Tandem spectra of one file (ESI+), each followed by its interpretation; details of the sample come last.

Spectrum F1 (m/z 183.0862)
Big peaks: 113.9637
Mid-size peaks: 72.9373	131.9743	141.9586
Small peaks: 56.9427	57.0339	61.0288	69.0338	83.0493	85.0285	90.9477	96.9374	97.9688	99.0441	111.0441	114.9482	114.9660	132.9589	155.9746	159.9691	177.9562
Composition C6H15O6+; not identified further. Much of the strong signal is not assigned to this ion. It comes off at 2 s.

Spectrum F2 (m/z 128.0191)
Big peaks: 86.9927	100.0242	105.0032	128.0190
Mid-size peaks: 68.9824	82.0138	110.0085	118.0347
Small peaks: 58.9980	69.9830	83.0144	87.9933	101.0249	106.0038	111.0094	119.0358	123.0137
Likely magnesium adduct ion: MgC3H6NO3+. It comes off at 13 s.

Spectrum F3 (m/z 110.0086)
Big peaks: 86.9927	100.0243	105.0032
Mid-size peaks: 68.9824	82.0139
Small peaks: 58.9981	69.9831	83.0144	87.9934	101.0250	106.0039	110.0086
Likely magnesium adduct ion: MgC3H4NO2+. It comes off at 13 s.

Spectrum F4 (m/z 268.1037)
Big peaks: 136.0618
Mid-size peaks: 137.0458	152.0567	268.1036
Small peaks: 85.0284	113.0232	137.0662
Tentatively Adenosine, Nc1ncnc2c1ncn2C1OC(CO)C(O)C1O (C10H13N5O4, [M+H]+). It comes off at 23 s.
Annotated peaks: 136.0618 C5H6N5+ | 137.0458 C5H5N4O+ | 152.0567 C5H6N5O+ | 268.1036 C10H14N5O4+ (precursor)
Ranked candidates for C10H13N5O4 [M+H]+: Adenosine, Nc1ncnc2c1ncn2C1OC(CO)C(O)C1O, p=0.68 | something else, p=0.32

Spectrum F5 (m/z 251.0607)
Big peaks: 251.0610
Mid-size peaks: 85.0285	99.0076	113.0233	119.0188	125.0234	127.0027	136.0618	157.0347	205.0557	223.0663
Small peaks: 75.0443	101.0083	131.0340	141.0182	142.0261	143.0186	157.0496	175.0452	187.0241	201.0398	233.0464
Mass differences fit CO to 223.0663, CH2O2 to 205.0557, C5H8O4 to 119.0188. Formula: undetermined. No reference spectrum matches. It comes off at 27 s.

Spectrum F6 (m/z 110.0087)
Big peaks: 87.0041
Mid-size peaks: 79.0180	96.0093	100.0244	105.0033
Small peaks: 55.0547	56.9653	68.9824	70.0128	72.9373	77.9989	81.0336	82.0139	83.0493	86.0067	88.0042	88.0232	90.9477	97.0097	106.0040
Likely magnesium adduct ion: MgC3H4NO2+. It comes off at 35 s.

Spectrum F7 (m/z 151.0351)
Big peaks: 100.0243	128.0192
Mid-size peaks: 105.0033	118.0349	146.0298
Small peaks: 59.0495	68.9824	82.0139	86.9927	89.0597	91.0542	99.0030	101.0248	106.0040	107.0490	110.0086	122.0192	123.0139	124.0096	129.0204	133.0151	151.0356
Likely magnesium adduct ion: MgC5H7N2O2+. It comes off at 35 s.

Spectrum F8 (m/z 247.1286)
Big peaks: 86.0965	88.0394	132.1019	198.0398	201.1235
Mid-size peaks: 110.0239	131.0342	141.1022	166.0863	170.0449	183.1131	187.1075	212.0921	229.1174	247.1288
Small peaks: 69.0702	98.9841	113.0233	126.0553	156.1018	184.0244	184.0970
Tentatively aspartylleucine, CC(C)CC(NC(=O)C(N)CC(=O)O)C(=O)O or a related isomer (C10H18N2O5, [M+H]+). Likely class: Carboxylic acids and derivatives. It comes off at 37 s.
Annotated peaks: 69.0702 C5H9+ | 86.0965 C5H12N+ | 88.0394 C3H6NO2+ | 110.0239 C5H4NO2+ | 113.0233 C5H5O3+ | 126.0553 C6H8NO2+ | 131.0342 C5H7O4+ | 132.1019 C6H14NO2+ | 141.1022 C7H13N2O+ | 156.1018 C8H14NO2+ loss of C2H5NO3 | 166.0863 C9H12NO2+ loss of CH7NO3 | 170.0449 C7H8NO4+ loss of C3H11NO | 183.1131 C9H15N2O2+ loss of CH2O2 + H2O | 184.0970 C9H14NO3+ loss of CH5NO2 | 187.1075 C8H15N2O3+ loss of C2H4O2 | 201.1235 C9H17N2O3+ loss of CH2O2 | 212.0921 C10H14NO4+ loss of H2O + NH3 | 229.1174 C10H17N2O4+ loss of H2O | 247.1288 C10H19N2O5+ (precursor)
Ranked candidates for C10H18N2O5 [M+H]+: aspartylleucine, CC(C)CC(NC(=O)C(N)CC(=O)O)C(=O)O, p=0.58 | Asp-Ile, CCC(C)C(NC(=O)C(N)CC(=O)O)C(=O)O, p=0.11 | something else, p=0.31

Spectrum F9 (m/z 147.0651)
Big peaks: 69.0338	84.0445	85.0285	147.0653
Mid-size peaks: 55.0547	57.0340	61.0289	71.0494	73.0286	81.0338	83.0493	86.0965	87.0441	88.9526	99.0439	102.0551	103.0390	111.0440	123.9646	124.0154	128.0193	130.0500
Mass differences fit 2 H2O to 111.0440, C2H4O2 to 87.0441, CH2O2 + H2O to 83.0493. Low-mass fragments fit 103.0390 C4H7O3+, 102.0551 C4H8NO2+, 87.0441 C4H7O2+, 85.0285 C4H5O2+, 84.0445 C4H6NO+, 83.0493 C5H7O+, 81.0338 C5H5O+, 73.0286 C3H5O2+, 71.0494 C4H7O+, 69.0338 C4H5O+, 61.0289 C2H5O2+, 57.0340 C3H5O+, 55.0547 C4H7+. Formula: undetermined. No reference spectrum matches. It comes off at 39 s.

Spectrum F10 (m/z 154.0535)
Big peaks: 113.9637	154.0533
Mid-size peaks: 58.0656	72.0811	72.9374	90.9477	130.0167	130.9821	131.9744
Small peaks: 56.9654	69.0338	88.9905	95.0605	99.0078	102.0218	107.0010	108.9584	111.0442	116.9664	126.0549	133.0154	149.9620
Low-mass fragments fit 72.0811 C4H10N+, 58.0656 C3H8N+. Formula: undetermined. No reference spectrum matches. It comes off at 39 s.

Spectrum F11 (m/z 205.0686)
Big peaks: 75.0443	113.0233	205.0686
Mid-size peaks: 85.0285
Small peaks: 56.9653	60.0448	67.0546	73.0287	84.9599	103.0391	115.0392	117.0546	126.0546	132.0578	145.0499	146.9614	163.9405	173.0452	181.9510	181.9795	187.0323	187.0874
[M+Na]+ of C6H14O6; probably Mannitol, OCC(O)C(O)C(O)C(O)CO or a near isomer. Another ion of the same compound would help confirm this. It comes off at 40 s.
Annotated peaks: 75.0443 C3H7O2+ | 85.0285 C4H5O2+ | 103.0391 C4H7O3+ | 113.0233 C5H5O3+ loss of CH9NaO3 | 205.0686 C6H14NaO6+ (precursor)

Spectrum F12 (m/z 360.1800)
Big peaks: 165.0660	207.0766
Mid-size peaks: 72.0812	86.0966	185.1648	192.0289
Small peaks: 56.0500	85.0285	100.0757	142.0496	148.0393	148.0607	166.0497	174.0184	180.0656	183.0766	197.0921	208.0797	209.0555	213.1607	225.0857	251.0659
Ion formula probably C20H26NO5+. This scan alone may not settle the call. Much of the strong signal is not assigned to this ion. It comes off at 40 s.

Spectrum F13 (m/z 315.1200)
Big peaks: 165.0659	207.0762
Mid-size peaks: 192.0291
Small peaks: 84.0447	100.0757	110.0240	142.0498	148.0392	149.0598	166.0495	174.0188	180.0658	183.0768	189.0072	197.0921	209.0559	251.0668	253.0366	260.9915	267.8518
Ion formula probably C13H19N2O7+. It comes off at 41 s.
Annotated peaks: 84.0447 C4H6NO+ | 100.0757 C5H10NO+ | 142.0498 C6H8NO3+ | 165.0659 C8H9N2O2+ | 183.0768 C8H11N2O3+ | 207.0762 C10H11N2O3+

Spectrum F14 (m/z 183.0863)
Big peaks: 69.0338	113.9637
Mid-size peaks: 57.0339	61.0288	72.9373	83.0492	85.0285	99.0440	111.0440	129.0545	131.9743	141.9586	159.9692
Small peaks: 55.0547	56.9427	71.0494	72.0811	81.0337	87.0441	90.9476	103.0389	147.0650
Likely formula C6H14O6 ([M+H]+, ion C6H15O6+). It comes off at 42 s.
Annotated peaks: 55.0547 C4H7+ | 57.0339 C3H5O+ | 61.0288 C2H5O2+ | 69.0338 C4H5O+ | 71.0494 C4H7O+ | 81.0337 C5H5O+ | 83.0492 C5H7O+ | 85.0285 C4H5O2+ loss of C2H10O4 | 87.0441 C4H7O2+ loss of C2H8O4 | 99.0440 C5H7O2+ loss of CH8O4 | 103.0389 C4H7O3+ loss of C2H8O3 | 111.0440 C6H7O2+ loss of H8O4 | 129.0545 C6H9O3+ loss of 3 H2O | 147.0650 C6H11O4+ loss of 2 H2O
Ranked candidates for C6H14O6 [M+H]+: Mannitol, OCC(O)C(O)C(O)C(O)CO, p=0.40 | something else, p=0.60

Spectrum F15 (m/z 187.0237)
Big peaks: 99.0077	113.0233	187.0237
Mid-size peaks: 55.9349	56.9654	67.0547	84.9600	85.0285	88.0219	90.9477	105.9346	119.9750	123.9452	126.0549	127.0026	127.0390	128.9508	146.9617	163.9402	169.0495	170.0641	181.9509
Ion formula probably C7H7O6+. It comes off at 42 s.

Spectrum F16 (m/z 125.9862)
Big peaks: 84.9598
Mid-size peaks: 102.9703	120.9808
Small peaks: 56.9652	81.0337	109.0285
Likely calcium adduct ion: CaC3H4NO2+. It comes off at 43 s.

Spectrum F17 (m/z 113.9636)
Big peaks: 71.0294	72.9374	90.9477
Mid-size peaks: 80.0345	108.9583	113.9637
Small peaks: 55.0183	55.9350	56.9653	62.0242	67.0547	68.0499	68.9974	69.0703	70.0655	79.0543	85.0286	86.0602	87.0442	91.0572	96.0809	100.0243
Likely iron adduct ion: FeC2H4NO+. It comes off at 43 s.

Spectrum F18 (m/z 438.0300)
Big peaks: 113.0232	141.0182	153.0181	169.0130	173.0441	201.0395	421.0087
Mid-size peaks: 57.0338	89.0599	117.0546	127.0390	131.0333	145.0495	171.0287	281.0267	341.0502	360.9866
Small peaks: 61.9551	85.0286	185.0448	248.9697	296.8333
Low-mass fragments fit 127.0390 C6H7O3+, 117.0546 C5H9O3+, 113.0232 C5H5O3+, 89.0599 C4H9O2+, 85.0286 C4H5O2+, 57.0338 C3H5O+. Formula: undetermined. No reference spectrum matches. It comes off at 44 s.

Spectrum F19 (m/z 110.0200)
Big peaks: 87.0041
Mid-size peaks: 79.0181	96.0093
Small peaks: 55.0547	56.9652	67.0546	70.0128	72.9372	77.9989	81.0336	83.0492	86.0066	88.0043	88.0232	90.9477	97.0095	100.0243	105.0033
Likely magnesium adduct ion: MgC2H4N3O+. This scan alone may not settle the call. It comes off at 44 s.

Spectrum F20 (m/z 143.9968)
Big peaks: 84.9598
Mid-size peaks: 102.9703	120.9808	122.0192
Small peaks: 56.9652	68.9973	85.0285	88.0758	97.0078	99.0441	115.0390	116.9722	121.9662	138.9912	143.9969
Reads as inorganic or metal-containing ion. It comes off at 45 s.

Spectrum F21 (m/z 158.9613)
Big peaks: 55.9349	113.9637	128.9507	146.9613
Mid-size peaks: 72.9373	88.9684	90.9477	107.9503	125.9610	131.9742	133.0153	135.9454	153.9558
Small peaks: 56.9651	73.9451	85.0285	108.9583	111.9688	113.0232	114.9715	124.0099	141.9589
Reads as inorganic or metal-containing ion. It comes off at 47 s.

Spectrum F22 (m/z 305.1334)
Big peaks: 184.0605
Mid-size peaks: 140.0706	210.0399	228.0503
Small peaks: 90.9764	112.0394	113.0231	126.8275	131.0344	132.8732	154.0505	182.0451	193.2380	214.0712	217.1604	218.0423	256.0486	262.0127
Ion formula probably C12H21N2O7+. This scan alone may not settle the call. It comes off at 49 s.
Annotated peaks: 112.0394 C5H6NO2+ | 113.0231 C5H5O3+ | 131.0344 C5H7O4+ | 140.0706 C7H10NO2+ | 154.0505 C7H8NO3+ | 184.0605 C8H10NO4+ | 210.0399 C9H8NO5+ loss of C3H13NO2 | 214.0712 C9H12NO5+ loss of C3H9NO2 | 228.0503 C9H10NO6+ loss of C3H11NO
Ranked candidates for C12H20N2O7 [M+H]+: 2-[[(1S)-1-carboxypentyl]carbamoylamino]pentanedioic acid, CCCCC(NC(=O)NC(CCC(=O)O)C(=O)O)C(=O)O, p=0.10 | CC(C)CC(NC(=O)NC(CCC(=O)O)C(=O)O)C(=O)O, p=0.03 | something else, p=0.87

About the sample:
Source given for the study: environmental samples
Mass spectrometer: Q Exactive
Preparation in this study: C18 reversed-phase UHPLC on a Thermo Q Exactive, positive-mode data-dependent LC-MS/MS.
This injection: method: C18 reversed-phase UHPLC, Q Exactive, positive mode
Dataset: EMP 500 Metabolomics
Tags: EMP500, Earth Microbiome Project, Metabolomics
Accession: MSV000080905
